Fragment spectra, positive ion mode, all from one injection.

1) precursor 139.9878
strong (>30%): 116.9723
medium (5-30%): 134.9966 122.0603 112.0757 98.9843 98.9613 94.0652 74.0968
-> Reads as inorganic or metal-containing ion. Estimated probability 0.80. RT 939 s.

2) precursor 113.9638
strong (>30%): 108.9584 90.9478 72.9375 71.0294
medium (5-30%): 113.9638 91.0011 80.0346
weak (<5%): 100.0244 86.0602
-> Probably not a sample metabolite as such: iron adduct ion, FeC2H4NO+. Estimated probability 0.97. RT 933 s.

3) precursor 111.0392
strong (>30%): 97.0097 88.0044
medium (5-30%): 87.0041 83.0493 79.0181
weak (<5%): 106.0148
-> No annotation. RT 942 s.

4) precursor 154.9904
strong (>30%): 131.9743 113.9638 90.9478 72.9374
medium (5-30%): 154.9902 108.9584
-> Reads as inorganic or metal-containing ion. Estimated probability 0.80. RT 933 s.

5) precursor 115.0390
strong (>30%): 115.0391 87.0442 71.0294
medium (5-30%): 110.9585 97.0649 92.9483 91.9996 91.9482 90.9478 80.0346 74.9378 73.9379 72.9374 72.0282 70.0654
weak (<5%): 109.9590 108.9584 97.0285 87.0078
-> Likely formula C5H6O3 ([M+H]+, ion C5H7O3+). RT 940 s.

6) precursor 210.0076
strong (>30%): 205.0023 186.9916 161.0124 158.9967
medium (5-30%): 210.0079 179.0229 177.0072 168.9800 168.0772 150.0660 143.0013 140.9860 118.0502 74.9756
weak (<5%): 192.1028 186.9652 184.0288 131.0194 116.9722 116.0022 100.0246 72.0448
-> Reads as metal adduct ion. Estimated probability 0.61. RT 934 s.

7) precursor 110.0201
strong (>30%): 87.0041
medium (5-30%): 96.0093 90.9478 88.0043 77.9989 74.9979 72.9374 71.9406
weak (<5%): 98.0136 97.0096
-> Probably not a sample metabolite as such: magnesium adduct ion, MgC2H4N3O+. Estimated probability 0.92. RT 931 s.

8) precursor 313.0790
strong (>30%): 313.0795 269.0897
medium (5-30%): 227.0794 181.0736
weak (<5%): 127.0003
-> Likely Malonyltryptophan, O=C(O)CC(=O)NC(Cc1c[nH]c2ccccc12)C(=O)O or a close isomer (C14H14N2O5, [M+Na]+). Class: Carboxylic acids and derivatives. Estimated probability 0.79. RT 936 s.
Peaks:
127.0003 = C3H4NaO4+
181.0736 = C10H10N2Na+
227.0794 = C11H12N2NaO2+ loss of C3H2O3
269.0897 = C13H14N2NaO3+ loss of CO2
313.0795 = C14H14N2NaO5+ precursor
Structure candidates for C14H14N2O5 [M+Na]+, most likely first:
Malonyltryptophan, O=C(O)CC(=O)NC(Cc1c[nH]c2ccccc12)C(=O)O 47%
not listed 53%

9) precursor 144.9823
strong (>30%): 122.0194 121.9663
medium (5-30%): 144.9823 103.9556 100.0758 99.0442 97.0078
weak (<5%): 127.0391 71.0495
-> Reads as inorganic or metal-containing ion. Estimated probability 0.80. RT 932 s.

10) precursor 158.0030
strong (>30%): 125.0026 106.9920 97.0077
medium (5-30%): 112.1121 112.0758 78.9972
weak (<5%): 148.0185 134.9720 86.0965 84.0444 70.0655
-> No confident match or formula. RT 938 s.

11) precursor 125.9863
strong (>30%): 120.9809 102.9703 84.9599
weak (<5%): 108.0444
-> Probably not a sample metabolite as such: calcium adduct ion, CaC3H4NO2+. Estimated probability 0.65. RT 941 s.

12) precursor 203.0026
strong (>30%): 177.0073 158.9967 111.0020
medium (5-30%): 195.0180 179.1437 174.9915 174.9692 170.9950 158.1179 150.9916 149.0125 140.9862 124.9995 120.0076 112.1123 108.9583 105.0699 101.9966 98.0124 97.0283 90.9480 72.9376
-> Probably not a sample metabolite as such: calcium adduct ion, CaC10H6NNa+. Estimated probability 0.59. RT 935 s.

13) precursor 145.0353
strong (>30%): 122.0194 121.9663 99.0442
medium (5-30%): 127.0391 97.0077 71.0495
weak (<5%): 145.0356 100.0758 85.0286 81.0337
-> By mass alone: 99.0442 C5H7O2+. RT 938 s.

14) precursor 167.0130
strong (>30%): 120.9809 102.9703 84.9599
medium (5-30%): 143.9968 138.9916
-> Reads as inorganic or metal-containing ion. Estimated probability 0.80. RT 938 s.

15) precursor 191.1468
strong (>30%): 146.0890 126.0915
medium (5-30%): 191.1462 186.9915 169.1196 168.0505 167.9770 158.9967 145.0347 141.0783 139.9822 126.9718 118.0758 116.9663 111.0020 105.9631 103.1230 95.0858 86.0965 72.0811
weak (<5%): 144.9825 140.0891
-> Losses from the precursor: C2H7N to 146.0890. RT 931 s.

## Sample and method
Species: Solanum lycopersicum
Instrument: Q Exactive
Study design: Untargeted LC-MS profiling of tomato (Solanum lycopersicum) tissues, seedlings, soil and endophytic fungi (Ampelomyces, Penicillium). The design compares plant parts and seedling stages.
Sample metadata: material: Placenta; extract: methanol-water (1:1); method: Scherzo column, positive ESI, Q Exactive
Data set: Tomato Endophyte Positive Mode
